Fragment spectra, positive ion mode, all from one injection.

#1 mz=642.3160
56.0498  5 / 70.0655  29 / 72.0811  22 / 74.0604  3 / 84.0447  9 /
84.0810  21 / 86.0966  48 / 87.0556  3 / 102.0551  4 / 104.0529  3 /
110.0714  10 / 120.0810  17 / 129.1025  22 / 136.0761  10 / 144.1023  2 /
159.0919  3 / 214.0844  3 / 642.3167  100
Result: Fragments with one fitting formula: 159.0919 C10H11N2+, 136.0761 C8H10NO+, 120.0810 C8H10N+, 110.0714 C5H8N3+, 102.0551 C4H8NO2+, 87.0556 C3H7N2O+, 86.0966 C5H12N+, 84.0810 C5H10N+, 84.0447 C4H6NO+, 74.0604 C3H8NO+, 72.0811 C4H10N+, 70.0655 C4H8N+, 56.0498 C3H6N+. Possible markers: 136.0761 (tyrosine immonium), 120.0810 (phenylalanine immonium), 110.0714 (histidine immonium). Retention 232 s.

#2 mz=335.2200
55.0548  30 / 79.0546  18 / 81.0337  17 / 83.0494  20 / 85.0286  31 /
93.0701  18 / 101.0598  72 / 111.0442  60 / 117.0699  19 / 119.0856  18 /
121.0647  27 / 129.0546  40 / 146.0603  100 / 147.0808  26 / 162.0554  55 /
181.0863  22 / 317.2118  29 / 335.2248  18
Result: Best ion formula, uncertain: C20H31O4+. (p = 0.56). Retention 233 s.
Peak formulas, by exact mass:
- 55.0548 C4H7+
- 79.0546 C6H7+
- 81.0337 C5H5O+
- 83.0494 C5H7O+
- 85.0286 C4H5O2+
- 93.0701 C7H9+
- 101.0598 C5H9O2+
- 111.0442 C6H7O2+
- 117.0699 C9H9+
- 119.0856 C9H11+
- 121.0647 C8H9O+
- 129.0546 C6H9O3+
- 147.0808 C10H11O+ loss of C10H20O3
- 181.0863 C10H13O3+ loss of C10H18O
- 317.2118 C20H29O3+ loss of H2O
- 335.2248 C20H31O4+ precursor
Candidates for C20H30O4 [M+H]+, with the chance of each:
- bis(hept-2-ynyl) hexanedioate, CCCCC#CCOC(=O)CCCCC(=O)OCC#CCCCC: 0.17
- bis(cyclohexen-1-ylmethyl) hexanedioate, O=C(CCCCC(=O)OCC1=CCCCC1)OCC1=CCCCC1: 0.05
- none of these: 0.78

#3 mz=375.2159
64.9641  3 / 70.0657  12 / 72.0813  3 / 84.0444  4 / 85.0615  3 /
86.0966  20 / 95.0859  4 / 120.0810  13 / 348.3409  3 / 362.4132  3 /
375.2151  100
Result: Fragments with one fitting formula: 120.0810 C8H10N+, 95.0859 C7H11+, 86.0966 C5H12N+, 84.0444 C4H6NO+, 72.0813 C4H10N+, 70.0657 C4H8N+. Possible markers: 120.0810 (phenylalanine immonium), 86.0966 (leucine or isoleucine immonium), 84.0444 (glutamate or glutamine fragment). Retention 234 s.

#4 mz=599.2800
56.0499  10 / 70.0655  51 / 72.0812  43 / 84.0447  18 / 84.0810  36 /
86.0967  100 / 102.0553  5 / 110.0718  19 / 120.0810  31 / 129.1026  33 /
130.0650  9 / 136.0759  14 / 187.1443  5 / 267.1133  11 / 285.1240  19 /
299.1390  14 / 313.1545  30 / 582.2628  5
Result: Formula candidates: C28H43N2O12+, score 0.15. Fragments with one fitting formula: 136.0759 C8H10NO+, 130.0650 C9H8N+, 120.0810 C8H10N+, 102.0553 C4H8NO2+, 86.0967 C5H12N+, 84.0810 C5H10N+, 84.0447 C4H6NO+, 72.0812 C4H10N+, 70.0655 C4H8N+, 56.0499 C3H6N+. Possible markers: 120.0810 (phenylalanine immonium), 86.0967 (leucine or isoleucine immonium), 84.0810 (lysine or pipecolate immonium). Retention 234 s.

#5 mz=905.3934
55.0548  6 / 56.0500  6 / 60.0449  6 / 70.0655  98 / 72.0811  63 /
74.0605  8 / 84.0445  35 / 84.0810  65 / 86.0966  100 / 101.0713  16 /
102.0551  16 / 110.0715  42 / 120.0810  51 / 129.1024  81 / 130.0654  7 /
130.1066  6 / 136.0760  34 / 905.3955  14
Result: Fragments with one fitting formula: 136.0760 C8H10NO+, 130.0654 C9H8N+, 120.0810 C8H10N+, 110.0715 C5H8N3+, 102.0551 C4H8NO2+, 101.0713 C4H9N2O+, 86.0966 C5H12N+, 84.0810 C5H10N+, 84.0445 C4H6NO+, 74.0605 C3H8NO+, 72.0811 C4H10N+, 70.0655 C4H8N+, 60.0449 C2H6NO+, 56.0500 C3H6N+, 55.0548 C4H7+. Possible markers: 136.0760 (tyrosine immonium), 120.0810 (phenylalanine immonium), 110.0715 (histidine immonium). Retention 236 s.

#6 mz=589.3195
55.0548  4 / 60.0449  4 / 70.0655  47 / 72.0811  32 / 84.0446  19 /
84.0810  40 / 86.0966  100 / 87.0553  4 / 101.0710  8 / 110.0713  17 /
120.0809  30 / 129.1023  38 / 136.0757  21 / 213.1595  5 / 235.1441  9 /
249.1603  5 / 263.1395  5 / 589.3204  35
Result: Formula candidates: C25H45N6O10+, score 0.27. Fragments with one fitting formula: 136.0757 C8H10NO+, 120.0809 C8H10N+, 110.0713 C5H8N3+, 101.0710 C4H9N2O+, 86.0966 C5H12N+, 84.0810 C5H10N+, 84.0446 C4H6NO+, 72.0811 C4H10N+, 70.0655 C4H8N+. Possible markers: 136.0757 (tyrosine immonium), 120.0809 (phenylalanine immonium), 110.0713 (histidine immonium). Retention 236 s.

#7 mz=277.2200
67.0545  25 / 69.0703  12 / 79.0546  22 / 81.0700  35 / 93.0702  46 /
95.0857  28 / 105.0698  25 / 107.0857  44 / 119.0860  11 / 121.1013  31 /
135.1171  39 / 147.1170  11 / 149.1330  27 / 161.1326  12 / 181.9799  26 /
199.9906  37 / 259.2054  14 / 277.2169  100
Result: Fragments with one fitting formula: 69.0703 C5H9+, 67.0545 C5H7+. Retention 236 s.

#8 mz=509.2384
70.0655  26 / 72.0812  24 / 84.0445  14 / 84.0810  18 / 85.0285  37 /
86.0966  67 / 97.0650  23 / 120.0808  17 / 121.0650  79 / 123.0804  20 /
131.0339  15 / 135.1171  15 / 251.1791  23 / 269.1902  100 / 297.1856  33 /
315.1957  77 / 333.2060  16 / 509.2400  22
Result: Mass differences fit C6H8O6 to 333.2060. Fragments with one fitting formula: 135.1171 C10H15+, 123.0804 C8H11O+, 121.0650 C8H9O+, 120.0808 C8H10N+, 97.0650 C6H9O+, 86.0966 C5H12N+, 85.0285 C4H5O2+, 84.0810 C5H10N+, 84.0445 C4H6NO+, 72.0812 C4H10N+, 70.0655 C4H8N+. Possible markers: 120.0808 (phenylalanine immonium), 86.0966 (leucine or isoleucine immonium), 84.0810 (lysine or pipecolate immonium). Retention 236 s.

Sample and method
Species: Mus musculus
Acquired on: Q Exactive
Sample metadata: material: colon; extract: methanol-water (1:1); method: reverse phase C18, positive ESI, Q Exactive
Dataset: ABX 3D Mouse Plates 1-16
Tags: 3DMouse
Repository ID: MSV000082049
